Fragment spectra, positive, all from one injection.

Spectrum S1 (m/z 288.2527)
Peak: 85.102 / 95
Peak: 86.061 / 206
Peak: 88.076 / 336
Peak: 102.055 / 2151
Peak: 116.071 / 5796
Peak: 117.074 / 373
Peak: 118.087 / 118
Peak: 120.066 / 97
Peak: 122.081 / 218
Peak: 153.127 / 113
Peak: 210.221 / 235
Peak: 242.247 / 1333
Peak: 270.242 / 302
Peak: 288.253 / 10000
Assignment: Tentatively 2-(dodecylamino)-3-hydroxybutanoic acid, CCCCCCCCCCCCNC(C(=O)O)C(C)O or a related isomer (C16H33NO3, [M+H]+). Estimated probability 0.58. Elutes at 4.7 min.
Chance of each structure for C16H33NO3 [M+H]+: 2-(dodecylamino)-3-hydroxybutanoic acid, CCCCCCCCCCCCNC(C(=O)O)C(C)O, p=58% | none of these, p=42%
Peaks: 88.076 C4H10NO+ | 102.055 C4H8NO2+ | 116.071 C5H10NO2+ | 210.221 C14H28N+ | 242.247 C15H32NO+ | 270.242 C16H32NO2+ | 288.253 C16H34NO3+ precursor

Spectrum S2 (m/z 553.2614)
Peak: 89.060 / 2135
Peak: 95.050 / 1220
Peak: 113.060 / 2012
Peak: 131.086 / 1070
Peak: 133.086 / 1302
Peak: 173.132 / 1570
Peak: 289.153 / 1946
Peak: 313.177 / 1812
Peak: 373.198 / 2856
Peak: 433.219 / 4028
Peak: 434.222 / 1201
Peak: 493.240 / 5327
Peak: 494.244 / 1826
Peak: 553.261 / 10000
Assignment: Ion C26H42NaO11+, likely [M+Na]+ of C26H42O11; structure open. A better scan would help confirm this. Estimated probability 0.85. Elutes at 4.9 min.
Peaks: 89.060 C4H9O2+ | 95.050 C6H7O+ | 113.060 C6H9O2+ | 131.086 C10H11+ | 173.132 C13H17+ | 313.177 C18H26NaO3+ | 373.198 C20H30NaO5+ | 433.219 C22H34NaO7+ | 493.240 C24H38NaO9+ | 553.261 C26H42NaO11+ precursor

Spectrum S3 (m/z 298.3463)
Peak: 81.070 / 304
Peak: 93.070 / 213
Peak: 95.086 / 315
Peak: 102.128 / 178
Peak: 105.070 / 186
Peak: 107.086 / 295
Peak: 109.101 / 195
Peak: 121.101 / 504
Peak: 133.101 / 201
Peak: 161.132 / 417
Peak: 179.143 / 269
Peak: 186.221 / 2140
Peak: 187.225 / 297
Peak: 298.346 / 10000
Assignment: Composition C20H44N+; not identified further. Elutes at 4.9 min.

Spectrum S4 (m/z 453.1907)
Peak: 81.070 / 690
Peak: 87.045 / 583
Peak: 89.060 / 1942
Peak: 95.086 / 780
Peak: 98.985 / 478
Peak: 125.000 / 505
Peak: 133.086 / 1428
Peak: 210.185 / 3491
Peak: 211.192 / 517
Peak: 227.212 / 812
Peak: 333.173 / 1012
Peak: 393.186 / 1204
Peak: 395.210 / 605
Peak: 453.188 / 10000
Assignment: Ion C24H30NaO7+, likely [M+Na]+ of C24H30O7; structure open. Likely class: Benzene and substituted derivatives. This ion alone may not settle the call. Estimated probability 0.82. Elutes at 4.6 min.
Peaks: 81.070 C6H9+ | 87.045 C4H7O2+ | 95.086 C7H11+ | 333.173 C19H25O5+ | 453.188 C24H30NaO7+ precursor

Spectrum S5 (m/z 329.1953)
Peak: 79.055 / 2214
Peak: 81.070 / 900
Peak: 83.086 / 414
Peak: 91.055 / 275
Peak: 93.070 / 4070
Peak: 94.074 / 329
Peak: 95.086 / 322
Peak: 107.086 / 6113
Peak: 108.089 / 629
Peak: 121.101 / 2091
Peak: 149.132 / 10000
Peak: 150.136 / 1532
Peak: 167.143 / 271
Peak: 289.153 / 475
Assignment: Ion C17H29O6+, likely [M+H]+ of C17H28O6; structure open. Likely class: Carboxylic acids and derivatives. Estimated probability 0.89. Elutes at 4.9 min.
Peaks: 79.055 C6H7+ | 81.070 C6H9+ | 83.086 C6H11+ | 93.070 C7H9+ | 107.086 C8H11+ | 121.101 C9H13+ | 149.132 C11H17+

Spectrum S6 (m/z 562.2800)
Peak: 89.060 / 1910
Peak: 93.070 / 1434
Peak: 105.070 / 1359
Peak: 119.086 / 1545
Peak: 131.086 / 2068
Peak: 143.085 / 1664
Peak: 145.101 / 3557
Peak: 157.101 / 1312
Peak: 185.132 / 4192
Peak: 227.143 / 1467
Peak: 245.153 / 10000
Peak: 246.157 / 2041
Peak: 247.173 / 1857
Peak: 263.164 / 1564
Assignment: Small ions: 143.085 C11H11+, 131.086 C10H11+, 119.086 C9H11+, 105.070 C8H9+, 93.070 C7H9+, 89.060 C4H9O2+. Possible markers: 89.060 (polyethylene glycol unit). No formula scored well. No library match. Elutes at 4.8 min.

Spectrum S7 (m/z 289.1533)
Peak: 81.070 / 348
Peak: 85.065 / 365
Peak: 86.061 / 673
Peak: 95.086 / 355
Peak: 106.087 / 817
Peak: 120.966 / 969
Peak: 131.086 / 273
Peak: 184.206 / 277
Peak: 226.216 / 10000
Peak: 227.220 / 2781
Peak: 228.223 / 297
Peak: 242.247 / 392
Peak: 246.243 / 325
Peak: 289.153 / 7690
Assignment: Small ions: 106.087 C4H12NO2+, 86.061 C4H8NO+. No formula scored well. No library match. Elutes at 4.9 min.

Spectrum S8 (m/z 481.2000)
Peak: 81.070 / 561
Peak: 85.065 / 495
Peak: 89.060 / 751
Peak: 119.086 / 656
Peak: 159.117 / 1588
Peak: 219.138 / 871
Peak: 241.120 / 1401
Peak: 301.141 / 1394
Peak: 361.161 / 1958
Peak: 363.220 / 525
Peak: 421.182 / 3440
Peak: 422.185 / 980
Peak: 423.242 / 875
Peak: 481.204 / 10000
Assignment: Ion C22H34NaO10+, likely [M+Na]+ of C22H34O10; structure open. This ion alone may not settle the call. Estimated probability 0.85. Elutes at 4.6 min.
Peaks: 81.070 C6H9+ | 85.065 C5H9O+ | 89.060 C4H9O2+ | 119.086 C9H11+ | 159.117 C12H15+ | 241.120 C14H18NaO2+ | 301.141 C16H22NaO4+ | 361.161 C18H26NaO6+ | 363.220 C21H31O5+ | 421.182 C20H30NaO8+ | 481.204 C22H34NaO10+ precursor

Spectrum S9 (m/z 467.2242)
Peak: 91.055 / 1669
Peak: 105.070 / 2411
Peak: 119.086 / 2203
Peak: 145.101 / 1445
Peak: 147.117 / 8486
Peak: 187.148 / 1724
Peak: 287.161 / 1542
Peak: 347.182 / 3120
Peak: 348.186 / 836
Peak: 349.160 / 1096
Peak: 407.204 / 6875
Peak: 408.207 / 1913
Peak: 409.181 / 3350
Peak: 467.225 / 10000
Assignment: Ion C22H36NaO9+, likely [M+Na]+ of C22H36O9; structure open. Estimated probability 0.84. Elutes at 4.6 min.
Peaks: 91.055 C7H7+ | 105.070 C8H9+ | 119.086 C9H11+ | 145.101 C11H13+ | 147.117 C11H15+ | 187.148 C14H19+ | 287.161 C16H24NaO3+ | 347.182 C18H28NaO5+ | 349.160 C17H26NaO6+ | 407.204 C20H32NaO7+ | 467.225 C22H36NaO9+ precursor

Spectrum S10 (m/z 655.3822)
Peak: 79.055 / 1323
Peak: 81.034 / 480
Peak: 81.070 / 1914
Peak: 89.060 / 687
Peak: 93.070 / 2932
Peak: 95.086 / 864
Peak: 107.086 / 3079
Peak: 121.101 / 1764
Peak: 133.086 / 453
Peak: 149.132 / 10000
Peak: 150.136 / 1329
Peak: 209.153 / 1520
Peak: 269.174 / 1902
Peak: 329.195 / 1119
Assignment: Small ions: 149.132 C11H17+, 121.101 C9H13+, 107.086 C8H11+, 95.086 C7H11+, 93.070 C7H9+, 89.060 C4H9O2+, 81.070 C6H9+, 79.055 C6H7+. Formula candidates: C38H55O9+, score 0.24. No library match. Elutes at 4.8 min.

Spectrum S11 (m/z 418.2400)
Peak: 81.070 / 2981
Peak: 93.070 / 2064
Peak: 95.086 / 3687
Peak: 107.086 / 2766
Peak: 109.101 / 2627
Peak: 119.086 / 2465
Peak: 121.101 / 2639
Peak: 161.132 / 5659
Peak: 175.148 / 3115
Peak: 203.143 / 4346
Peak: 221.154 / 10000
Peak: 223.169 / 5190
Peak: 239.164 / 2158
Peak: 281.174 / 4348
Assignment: Ion C20H36NO8+, likely [M+NH4]+ of C20H32O8; structure open. A better scan would help confirm this. Estimated probability 0.82. Elutes at 4.6 min.
Peaks: 81.070 C6H9+ | 93.070 C7H9+ | 95.086 C7H11+ | 107.086 C8H11+ | 109.101 C8H13+ | 119.086 C9H11+ | 121.101 C9H13+ | 161.132 C12H17+ | 175.148 C13H19+ | 203.143 C14H19O+ | 221.154 C14H21O2+ | 223.169 C14H23O2+ | 239.164 C14H23O3+ | 281.174 C16H25O4+

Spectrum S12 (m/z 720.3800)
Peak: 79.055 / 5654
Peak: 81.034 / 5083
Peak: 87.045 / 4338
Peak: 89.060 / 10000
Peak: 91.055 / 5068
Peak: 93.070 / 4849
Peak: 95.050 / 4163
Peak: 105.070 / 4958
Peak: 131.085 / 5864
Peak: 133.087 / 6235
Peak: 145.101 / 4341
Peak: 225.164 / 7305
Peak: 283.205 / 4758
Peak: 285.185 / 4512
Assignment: Small ions: 145.101 C11H13+, 131.085 C10H11+, 105.070 C8H9+, 93.070 C7H9+, 91.055 C7H7+, 89.060 C4H9O2+, 87.045 C4H7O2+, 79.055 C6H7+. Possible markers: 91.055 (benzyl or tropylium), 89.060 (polyethylene glycol unit). Formula candidates: C34H58NO15+, score 0.29. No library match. Elutes at 4.9 min.

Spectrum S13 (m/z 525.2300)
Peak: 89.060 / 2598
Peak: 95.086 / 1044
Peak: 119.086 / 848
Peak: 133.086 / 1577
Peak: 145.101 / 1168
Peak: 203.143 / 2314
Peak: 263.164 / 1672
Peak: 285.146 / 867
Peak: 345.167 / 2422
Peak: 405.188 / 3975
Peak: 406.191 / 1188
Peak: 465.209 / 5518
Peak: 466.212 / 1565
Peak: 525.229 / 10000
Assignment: Best ion formula, uncertain: C24H38NaO11+. Estimated probability 0.63. Elutes at 4.6 min.
Peaks: 89.060 C4H9O2+ | 95.086 C7H11+ | 119.086 C9H11+ | 145.101 C11H13+ | 203.143 C14H19O+ | 285.146 C16H22NaO3+ | 345.167 C18H26NaO5+ | 405.188 C20H30NaO7+ | 465.209 C22H34NaO9+ | 525.229 C24H38NaO11+ precursor

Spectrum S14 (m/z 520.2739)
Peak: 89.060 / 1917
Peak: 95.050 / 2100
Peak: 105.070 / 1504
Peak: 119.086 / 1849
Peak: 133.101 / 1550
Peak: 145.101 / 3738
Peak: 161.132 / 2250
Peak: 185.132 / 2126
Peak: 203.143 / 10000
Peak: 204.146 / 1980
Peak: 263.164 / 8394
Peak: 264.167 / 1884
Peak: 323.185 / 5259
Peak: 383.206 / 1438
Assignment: Ion C24H42NO11+, likely [M+NH4]+ of C24H38O11; structure open. A better scan would help confirm this. Estimated probability 0.82. Elutes at 4.6 min.
Peaks: 89.060 C4H9O2+ | 95.050 C6H7O+ | 105.070 C8H9+ | 119.086 C9H11+ | 145.101 C11H13+ | 161.132 C12H17+ | 185.132 C14H17+ | 203.143 C14H19O+ | 263.164 C16H23O3+ | 323.185 C18H27O5+ | 383.206 C20H31O7+

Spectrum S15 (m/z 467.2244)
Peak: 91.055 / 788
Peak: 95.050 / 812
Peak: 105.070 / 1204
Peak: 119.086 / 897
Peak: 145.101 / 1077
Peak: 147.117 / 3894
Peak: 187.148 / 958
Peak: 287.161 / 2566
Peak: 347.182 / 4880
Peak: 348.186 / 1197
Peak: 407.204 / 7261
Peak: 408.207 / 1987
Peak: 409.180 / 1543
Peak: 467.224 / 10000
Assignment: Ion C22H36NaO9+, likely [M+Na]+ of C22H36O9; structure open. Estimated probability 0.84. Elutes at 4.7 min.
Peaks: 91.055 C7H7+ | 95.050 C6H7O+ | 105.070 C8H9+ | 119.086 C9H11+ | 145.101 C11H13+ | 147.117 C11H15+ | 187.148 C14H19+ | 287.161 C16H24NaO3+ | 347.182 C18H28NaO5+ | 407.204 C20H32NaO7+ | 467.224 C22H36NaO9+ precursor

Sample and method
Species: Homo sapiens
Instrument: Q Exactive
Preparation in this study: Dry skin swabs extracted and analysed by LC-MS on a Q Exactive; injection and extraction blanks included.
Material: skin swab, left hip (dry swab)
Time: 6 days since placement
Clinical group: post rupture
Project: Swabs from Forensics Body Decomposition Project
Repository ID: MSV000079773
